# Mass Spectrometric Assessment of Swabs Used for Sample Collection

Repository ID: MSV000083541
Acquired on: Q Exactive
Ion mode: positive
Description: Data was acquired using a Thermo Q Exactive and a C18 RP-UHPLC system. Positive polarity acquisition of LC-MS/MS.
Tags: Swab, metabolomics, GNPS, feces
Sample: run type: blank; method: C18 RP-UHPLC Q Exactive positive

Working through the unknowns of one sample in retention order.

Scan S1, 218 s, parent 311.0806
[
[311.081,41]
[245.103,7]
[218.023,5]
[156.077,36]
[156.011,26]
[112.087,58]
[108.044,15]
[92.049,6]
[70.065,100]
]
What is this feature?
Likely Sulfadimethoxine, COc1cc(NS(=O)(=O)c2ccc(N)cc2)nc(OC)n1 (C12H14N4O4S, [M+H]+). Likely class: Benzene and substituted derivatives. A better scan would help confirm this.
Candidates for C12H14N4O4S [M+H]+, with the chance of each: Sulfadimethoxine, COc1cc(NS(=O)(=O)c2ccc(N)cc2)nc(OC)n1 0.74; sulphamoprine, COc1cc(OC)nc(NS(=O)(=O)c2ccc(N)cc2)n1 0.08; Sulfadoxine, COc1ncnc(NS(=O)(=O)c2ccc(N)cc2)c1OC 0.05; not listed 0.13
Annotated peaks: 70.065 C4H8N+; 92.049 C6H6N+ (piece *c1ccc(N)cc1); 108.044 C6H6NO+; 112.087 C5H10N3+; 156.011 C6H6NO2S+ (piece *S(=O)(=O)c1ccc(N)cc1); 156.077 C6H10N3O2+ (piece *Nc1cc(OC)nc(OC)n1); 218.023 C6H8N3O4S+ (piece *S(=O)(=O)Nc1cc(OC)nc(OC)n1); 245.103 C12H13N4O2+ (H2O2S lost); 311.081 C12H15N4O4S+ (precursor)

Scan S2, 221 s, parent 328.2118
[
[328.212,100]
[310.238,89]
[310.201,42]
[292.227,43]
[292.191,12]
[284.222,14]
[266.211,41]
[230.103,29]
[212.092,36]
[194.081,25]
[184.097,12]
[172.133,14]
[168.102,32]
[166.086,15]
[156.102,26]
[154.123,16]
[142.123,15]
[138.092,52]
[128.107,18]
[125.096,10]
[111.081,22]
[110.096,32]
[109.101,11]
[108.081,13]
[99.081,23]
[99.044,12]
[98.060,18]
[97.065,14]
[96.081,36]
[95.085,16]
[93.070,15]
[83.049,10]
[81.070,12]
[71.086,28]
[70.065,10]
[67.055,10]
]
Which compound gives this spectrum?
Best ion formula, uncertain: C17H30NO5+. A better scan would help confirm this.
Annotated peaks: 67.055 C5H7+; 70.065 C4H8N+; 71.086 C5H11+; 81.070 C6H9+; 83.049 C5H7O+; 93.070 C7H9+; 95.085 C7H11+; 96.081 C6H10N+; 97.065 C6H9O+; 98.060 C5H8NO+; 99.044 C5H7O2+; 99.081 C6H11O+; 108.081 C7H10N+; 109.101 C8H13+; 110.096 C7H12N+; 111.081 C7H11O+; 125.096 C8H13O+; 128.107 C7H14NO+; 138.092 C8H12NO+; 142.123 C8H16NO+; 154.123 C9H16NO+; 156.102 C8H14NO2+; 166.086 C9H12NO2+; 168.102 C9H14NO2+; 172.133 C9H18NO2+; 184.097 C9H14NO3+; 212.092 C10H14NO4+; 230.103 C10H16NO5+ (C7H14 lost); 266.211 C16H28NO2+ (CH2O3 lost); 284.222 C16H30NO3+ (CO2 lost); 292.191 C17H26NO3+ (2 H2O lost); 310.201 C17H28NO4+ (H2O lost); 328.212 C17H30NO5+ (precursor)

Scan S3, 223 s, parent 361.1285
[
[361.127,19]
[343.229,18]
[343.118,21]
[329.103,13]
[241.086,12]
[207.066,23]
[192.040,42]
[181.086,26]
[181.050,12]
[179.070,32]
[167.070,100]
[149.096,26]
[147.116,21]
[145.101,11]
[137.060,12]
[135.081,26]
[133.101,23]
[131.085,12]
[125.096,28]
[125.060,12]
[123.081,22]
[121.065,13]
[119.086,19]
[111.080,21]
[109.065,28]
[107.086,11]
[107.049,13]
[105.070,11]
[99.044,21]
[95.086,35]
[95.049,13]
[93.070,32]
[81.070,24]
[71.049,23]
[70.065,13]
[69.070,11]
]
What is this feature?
Precursor loses H2O to 343.118, CH4O to 329.103. Fragments with one fitting formula: 149.096 C10H13O+, 147.116 C11H15+, 145.101 C11H13+, 135.081 C9H11O+, 133.101 C10H13+, 131.085 C10H11+, 125.060 C7H9O2+, 123.081 C8H11O+, 121.065 C8H9O+, 119.086 C9H11+, 111.080 C7H11O+, 109.065 C7H9O+, 107.086 C8H11+, 107.049 C7H7O+, 105.070 C8H9+, 99.044 C5H7O2+, 95.086 C7H11+, 95.049 C6H7O+, 93.070 C7H9+, 81.070 C6H9+, 71.049 C4H7O+, 70.065 C4H8N+, 69.070 C5H9+. Tentative formulas, best first: C20H17N4O3+ (score 0.16, explains 100%).

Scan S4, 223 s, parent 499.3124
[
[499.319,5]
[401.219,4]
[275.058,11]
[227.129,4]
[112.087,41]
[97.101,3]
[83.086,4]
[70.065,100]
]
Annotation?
Tentative formulas, best first: C24H43N4O7+ (score 0.74, explains 85%). The first would be C24H42N4O7 as [M+H]+. Assuming C24H43N4O7+: peaks explained: 112.087 C5H10N3+, 70.065 C4H8N+.

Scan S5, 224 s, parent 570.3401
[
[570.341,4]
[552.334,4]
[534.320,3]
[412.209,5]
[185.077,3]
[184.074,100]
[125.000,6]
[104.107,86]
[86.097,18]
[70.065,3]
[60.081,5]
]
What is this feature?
A weak lead: LPC 18:1;O3, C26H52NO10P, [M+H]+.
Annotated peaks: 60.081 C3H10N+; 86.097 C5H12N+; 104.107 C5H14NO+; 125.000 C2H6O4P+; 184.074 C5H15NO4P+; 412.209 C17H35NO8P+; 570.341 C26H53NO10P+ (precursor)

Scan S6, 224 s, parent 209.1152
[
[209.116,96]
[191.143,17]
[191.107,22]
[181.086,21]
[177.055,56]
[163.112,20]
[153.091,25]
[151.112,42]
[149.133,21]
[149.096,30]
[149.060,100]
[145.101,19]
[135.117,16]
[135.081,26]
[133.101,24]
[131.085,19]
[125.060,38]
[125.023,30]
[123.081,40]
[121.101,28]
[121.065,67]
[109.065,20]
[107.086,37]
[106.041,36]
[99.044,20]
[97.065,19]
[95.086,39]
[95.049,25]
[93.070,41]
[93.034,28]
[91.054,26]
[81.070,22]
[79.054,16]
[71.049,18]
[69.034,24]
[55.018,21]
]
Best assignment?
Best ion formula, uncertain: C10H18NaO3+. The call may need more than this one scan.
Annotated peaks: 55.018 C3H3O+; 69.034 C4H5O+; 71.049 C4H7O+; 79.054 C6H7+; 81.070 C6H9+; 91.054 C7H7+; 93.034 C6H5O+; 93.070 C7H9+; 95.049 C6H7O+; 95.086 C7H11+; 97.065 C6H9O+; 99.044 C5H7O2+; 107.086 C8H11+; 109.065 C7H9O+; 121.065 C8H9O+ (C2H9NaO2 lost); 121.101 C9H13+ (CH5NaO3 lost); 123.081 C8H11O+ (C2H7NaO2 lost); 125.060 C7H9O2+ (C3H9NaO lost); 131.085 C10H11+ (H7NaO3 lost); 133.101 C10H13+ (H5NaO3 lost); 135.081 C9H11O+ (CH7NaO2 lost); 135.117 C10H15+ (H3NaO3 lost); 149.096 C10H13O+ (H5NaO2 lost); 151.112 C10H15O+ (H3NaO2 lost); 153.091 C9H13O2+ (CH5NaO lost); 209.116 C10H18NaO3+ (precursor)

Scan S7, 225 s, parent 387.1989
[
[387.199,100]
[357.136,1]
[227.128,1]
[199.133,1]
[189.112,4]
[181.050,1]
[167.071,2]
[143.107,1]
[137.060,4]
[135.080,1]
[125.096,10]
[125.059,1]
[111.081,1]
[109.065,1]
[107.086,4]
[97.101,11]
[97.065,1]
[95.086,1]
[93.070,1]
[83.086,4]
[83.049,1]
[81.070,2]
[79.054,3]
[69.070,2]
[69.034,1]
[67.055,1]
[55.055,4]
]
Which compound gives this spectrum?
Fragments with one fitting formula: 167.071 C9H11O3+, 143.107 C8H15O2+, 135.080 C9H11O+, 125.096 C8H13O+, 111.081 C7H11O+, 109.065 C7H9O+, 107.086 C8H11+, 97.101 C7H13+, 97.065 C6H9O+, 95.086 C7H11+, 93.070 C7H9+, 83.086 C6H11+, 81.070 C6H9+, 79.054 C6H7+, 69.070 C5H9+, 69.034 C4H5O+, 67.055 C5H7+, 55.055 C4H7+.

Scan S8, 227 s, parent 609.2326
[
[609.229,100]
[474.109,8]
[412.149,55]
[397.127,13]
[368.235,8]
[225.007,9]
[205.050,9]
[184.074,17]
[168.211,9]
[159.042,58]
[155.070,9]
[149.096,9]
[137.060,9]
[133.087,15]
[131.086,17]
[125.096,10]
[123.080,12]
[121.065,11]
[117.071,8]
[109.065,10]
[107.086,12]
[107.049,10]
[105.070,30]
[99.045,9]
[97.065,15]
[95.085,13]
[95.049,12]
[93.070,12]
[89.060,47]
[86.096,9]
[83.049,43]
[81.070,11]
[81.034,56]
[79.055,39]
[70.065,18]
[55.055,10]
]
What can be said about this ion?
Fragments with one fitting formula: 149.096 C10H13O+, 133.087 C6H13O3+, 131.086 C10H11+, 123.080 C8H11O+, 121.065 C8H9O+, 109.065 C7H9O+, 107.086 C8H11+, 107.049 C7H7O+, 105.070 C8H9+, 99.045 C5H7O2+, 97.065 C6H9O+, 95.085 C7H11+, 95.049 C6H7O+, 93.070 C7H9+, 89.060 C4H9O2+, 86.096 C5H12N+, 83.049 C5H7O+, 81.070 C6H9+, 81.034 C5H5O+, 79.055 C6H7+, 70.065 C4H8N+, 55.055 C4H7+. Possible markers: 133.087 (polyethylene glycol unit), 89.060 (polyethylene glycol unit), 70.065 (proline immonium).

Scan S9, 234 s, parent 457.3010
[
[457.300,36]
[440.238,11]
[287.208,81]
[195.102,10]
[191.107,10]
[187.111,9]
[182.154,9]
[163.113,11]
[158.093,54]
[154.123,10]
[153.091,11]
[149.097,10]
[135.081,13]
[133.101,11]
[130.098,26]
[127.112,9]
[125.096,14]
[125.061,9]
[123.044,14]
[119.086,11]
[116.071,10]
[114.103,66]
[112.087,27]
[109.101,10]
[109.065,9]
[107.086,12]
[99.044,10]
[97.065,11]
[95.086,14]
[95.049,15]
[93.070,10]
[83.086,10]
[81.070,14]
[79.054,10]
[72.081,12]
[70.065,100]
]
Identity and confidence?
Fragments with one fitting formula: 158.093 C6H12N3O2+, 154.123 C9H16NO+, 149.097 C10H13O+, 135.081 C9H11O+, 133.101 C10H13+, 130.098 C5H12N3O+, 127.112 C8H15O+, 125.096 C8H13O+, 119.086 C9H11+, 116.071 C5H10NO2+, 114.103 C5H12N3+, 112.087 C5H10N3+, 109.101 C8H13+, 109.065 C7H9O+, 107.086 C8H11+, 99.044 C5H7O2+, 97.065 C6H9O+, 95.086 C7H11+, 95.049 C6H7O+, 93.070 C7H9+, 83.086 C6H11+, 81.070 C6H9+, 79.054 C6H7+, 72.081 C4H10N+, 70.065 C4H8N+. Possible markers: 70.065 (proline immonium). Tentative formulas, best first: C22H41N4O6+ (score 0.14, explains 93%).

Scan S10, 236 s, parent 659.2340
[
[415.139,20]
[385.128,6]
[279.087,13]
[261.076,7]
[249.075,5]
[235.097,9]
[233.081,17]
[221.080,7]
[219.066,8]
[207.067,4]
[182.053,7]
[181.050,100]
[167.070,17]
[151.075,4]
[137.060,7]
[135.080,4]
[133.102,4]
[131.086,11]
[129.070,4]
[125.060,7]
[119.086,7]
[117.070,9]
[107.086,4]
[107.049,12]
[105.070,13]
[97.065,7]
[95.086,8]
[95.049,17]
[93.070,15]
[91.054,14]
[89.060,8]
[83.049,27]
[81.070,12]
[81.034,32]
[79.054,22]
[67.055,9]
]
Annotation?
Best ion formula, uncertain: C33H39O14+.
Annotated peaks: 67.055 C5H7+; 79.054 C6H7+; 81.034 C5H5O+; 81.070 C6H9+; 83.049 C5H7O+; 89.060 C4H9O2+; 91.054 C7H7+; 93.070 C7H9+; 95.049 C6H7O+; 95.086 C7H11+; 97.065 C6H9O+; 105.070 C8H9+; 107.049 C7H7O+; 107.086 C8H11+; 117.070 C9H9+; 119.086 C9H11+; 125.060 C7H9O2+; 129.070 C10H9+; 131.086 C10H11+; 133.102 C10H13+; 135.080 C9H11O+; 137.060 C8H9O2+; 151.075 C9H11O2+; 167.070 C9H11O3+; 181.050 C9H9O4+; 219.066 C12H11O4+; 221.080 C12H13O4+; 233.081 C13H13O4+; 235.097 C13H15O4+; 249.075 C13H13O5+; 261.076 C14H13O5+; 279.087 C14H15O6+; 385.128 C21H21O7+; 415.139 C22H23O8+

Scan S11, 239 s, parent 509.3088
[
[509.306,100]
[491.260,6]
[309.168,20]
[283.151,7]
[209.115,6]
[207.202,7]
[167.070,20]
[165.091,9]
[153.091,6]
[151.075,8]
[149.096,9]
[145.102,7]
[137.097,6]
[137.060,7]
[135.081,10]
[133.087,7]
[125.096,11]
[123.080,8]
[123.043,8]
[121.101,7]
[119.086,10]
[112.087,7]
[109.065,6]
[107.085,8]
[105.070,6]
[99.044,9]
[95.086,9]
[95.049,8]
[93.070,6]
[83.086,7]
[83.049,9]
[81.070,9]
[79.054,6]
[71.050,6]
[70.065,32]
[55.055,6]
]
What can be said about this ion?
Fragments with one fitting formula: 149.096 C10H13O+, 145.102 C11H13+, 137.097 C9H13O+, 137.060 C8H9O2+, 135.081 C9H11O+, 133.087 C6H13O3+, 125.096 C8H13O+, 123.080 C8H11O+, 121.101 C9H13+, 119.086 C9H11+, 112.087 C5H10N3+, 109.065 C7H9O+, 107.085 C8H11+, 105.070 C8H9+, 99.044 C5H7O2+, 95.086 C7H11+, 95.049 C6H7O+, 93.070 C7H9+, 83.086 C6H11+, 83.049 C5H7O+, 81.070 C6H9+, 79.054 C6H7+, 71.050 C4H7O+, 70.065 C4H8N+, 55.055 C4H7+. Possible markers: 133.087 (polyethylene glycol unit), 70.065 (proline immonium).

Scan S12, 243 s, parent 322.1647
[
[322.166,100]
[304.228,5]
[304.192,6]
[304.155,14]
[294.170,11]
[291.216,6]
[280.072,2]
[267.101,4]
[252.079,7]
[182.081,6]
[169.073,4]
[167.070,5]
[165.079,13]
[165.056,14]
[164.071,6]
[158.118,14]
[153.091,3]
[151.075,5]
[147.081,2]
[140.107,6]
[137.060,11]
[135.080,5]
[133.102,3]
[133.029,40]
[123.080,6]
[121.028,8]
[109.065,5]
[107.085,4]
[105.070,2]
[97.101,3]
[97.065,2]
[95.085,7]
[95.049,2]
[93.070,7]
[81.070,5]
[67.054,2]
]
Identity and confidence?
C17H24NO5+; most likely C17H23NO5 as [M+H]+. No structure assigned.
Annotated peaks: 67.054 C5H7+; 81.070 C6H9+; 93.070 C7H9+; 95.049 C6H7O+; 95.085 C7H11+; 97.065 C6H9O+; 97.101 C7H13+; 105.070 C8H9+; 107.085 C8H11+; 109.065 C7H9O+; 121.028 C7H5O2+; 123.080 C8H11O+; 133.029 C8H5O2+; 133.102 C10H13+; 135.080 C9H11O+; 137.060 C8H9O2+; 140.107 C8H14NO+; 147.081 C10H11O+; 151.075 C9H11O2+; 153.091 C9H13O2+; 158.118 C8H16NO2+; 164.071 C9H10NO2+; 165.056 C9H9O3+; 165.079 C9H11NO2+•; 167.070 C9H11O3+; 182.081 C9H12NO3+; 294.170 C16H24NO4+ (CO lost); 304.155 C17H22NO4+ (H2O lost); 322.166 C17H24NO5+ (precursor)

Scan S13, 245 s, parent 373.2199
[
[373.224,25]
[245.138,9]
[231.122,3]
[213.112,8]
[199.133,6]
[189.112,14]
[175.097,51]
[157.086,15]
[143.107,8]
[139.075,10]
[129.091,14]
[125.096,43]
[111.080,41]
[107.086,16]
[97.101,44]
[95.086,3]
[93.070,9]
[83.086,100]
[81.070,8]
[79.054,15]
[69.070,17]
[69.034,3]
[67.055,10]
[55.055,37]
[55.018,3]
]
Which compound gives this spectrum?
Best ion formula, uncertain: C19H33O7+.
Annotated peaks: 55.055 C4H7+; 67.055 C5H7+; 69.070 C5H9+; 79.054 C6H7+; 81.070 C6H9+; 83.086 C6H11+; 93.070 C7H9+; 97.101 C7H13+; 107.086 C8H11+; 111.080 C7H11O+; 125.096 C8H13O+; 129.091 C7H13O2+; 139.075 C8H11O2+; 143.107 C8H15O2+; 157.086 C8H13O3+; 175.097 C8H15O4+; 189.112 C9H17O4+; 199.133 C11H19O3+; 213.112 C11H17O4+; 245.138 C12H21O5+; 373.224 C19H33O7+ (precursor)

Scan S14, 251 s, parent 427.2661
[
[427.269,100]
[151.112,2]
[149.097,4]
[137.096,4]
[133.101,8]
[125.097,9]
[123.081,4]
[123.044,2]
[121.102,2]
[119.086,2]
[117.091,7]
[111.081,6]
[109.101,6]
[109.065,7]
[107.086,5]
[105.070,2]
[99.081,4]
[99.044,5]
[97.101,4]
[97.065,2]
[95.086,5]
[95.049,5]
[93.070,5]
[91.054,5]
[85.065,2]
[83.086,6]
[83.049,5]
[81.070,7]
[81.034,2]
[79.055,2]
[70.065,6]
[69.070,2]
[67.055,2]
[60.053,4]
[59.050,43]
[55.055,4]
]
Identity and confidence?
Fragments with one fitting formula: 149.097 C10H13O+, 137.096 C9H13O+, 133.101 C10H13+, 125.097 C8H13O+, 123.081 C8H11O+, 123.044 C7H7O2+, 117.091 C6H13O2+, 111.081 C7H11O+, 109.101 C8H13+, 109.065 C7H9O+, 107.086 C8H11+, 105.070 C8H9+, 99.081 C6H11O+, 99.044 C5H7O2+, 97.101 C7H13+, 97.065 C6H9O+, 95.086 C7H11+, 95.049 C6H7O+, 93.070 C7H9+, 91.054 C7H7+, 85.065 C5H9O+, 83.086 C6H11+, 83.049 C5H7O+, 81.070 C6H9+, 70.065 C4H8N+, 67.055 C5H7+, 59.050 C3H7O+, 55.055 C4H7+.

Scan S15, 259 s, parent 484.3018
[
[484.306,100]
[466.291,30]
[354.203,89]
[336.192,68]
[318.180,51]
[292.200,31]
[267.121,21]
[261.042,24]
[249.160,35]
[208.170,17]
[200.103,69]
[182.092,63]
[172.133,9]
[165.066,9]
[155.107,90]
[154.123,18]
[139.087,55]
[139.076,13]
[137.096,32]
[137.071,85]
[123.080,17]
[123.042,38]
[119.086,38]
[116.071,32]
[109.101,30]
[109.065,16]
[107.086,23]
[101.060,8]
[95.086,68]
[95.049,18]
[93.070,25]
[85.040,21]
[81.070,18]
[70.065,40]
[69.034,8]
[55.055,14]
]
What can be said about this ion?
Precursor loses H2O to 466.291. Tentative formulas, best first: C24H42N3O7+ (score 0.74, explains 96%). The first would be C24H41N3O7 as [M+H]+. Assuming C24H42N3O7+: assigned ions: 466.291 C24H40N3O6+, 354.203 C17H28N3O5+, 336.192 C17H26N3O4+, 249.160 C14H21N2O2+, 208.170 C13H22NO+, 200.103 C8H14N3O3+, 182.092 C8H12N3O2+, 172.133 C9H18NO2+, 165.066 C8H9N2O2+, 155.107 C9H15O2+, 154.123 C9H16NO+, 139.087 C7H11N2O+, 137.096 C9H13O+, 137.071 C7H9N2O+, 123.080 C8H11O+, 119.086 C9H11+, 116.071 C5H10NO2+, 109.101 C8H13+, 109.065 C7H9O+, 107.086 C8H11+, 101.060 C5H9O2+, 95.086 C7H11+, 95.049 C6H7O+, 93.070 C7H9+, 85.040 C3H5N2O+, 81.070 C6H9+, 70.065 C4H8N+, 69.034 C4H5O+, 55.055 C4H7+.

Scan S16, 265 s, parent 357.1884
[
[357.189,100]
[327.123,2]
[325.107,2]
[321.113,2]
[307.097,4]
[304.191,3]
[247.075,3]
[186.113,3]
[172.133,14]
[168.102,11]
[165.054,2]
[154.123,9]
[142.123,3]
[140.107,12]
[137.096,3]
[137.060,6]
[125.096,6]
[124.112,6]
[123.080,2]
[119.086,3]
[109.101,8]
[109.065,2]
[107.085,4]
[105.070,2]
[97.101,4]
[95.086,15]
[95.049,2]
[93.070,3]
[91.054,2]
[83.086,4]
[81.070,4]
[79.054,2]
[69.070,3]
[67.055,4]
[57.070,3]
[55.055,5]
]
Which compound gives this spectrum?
Fragments with one fitting formula: 172.133 C9H18NO2+, 154.123 C9H16NO+, 142.123 C8H16NO+, 140.107 C8H14NO+, 137.096 C9H13O+, 125.096 C8H13O+, 124.112 C8H14N+, 123.080 C8H11O+, 119.086 C9H11+, 109.101 C8H13+, 109.065 C7H9O+, 107.085 C8H11+, 105.070 C8H9+, 97.101 C7H13+, 95.086 C7H11+, 95.049 C6H7O+, 93.070 C7H9+, 91.054 C7H7+, 83.086 C6H11+, 81.070 C6H9+, 79.054 C6H7+, 69.070 C5H9+, 67.055 C5H7+, 57.070 C4H9+, 55.055 C4H7+. Possible markers: 91.054 (benzyl or tropylium).
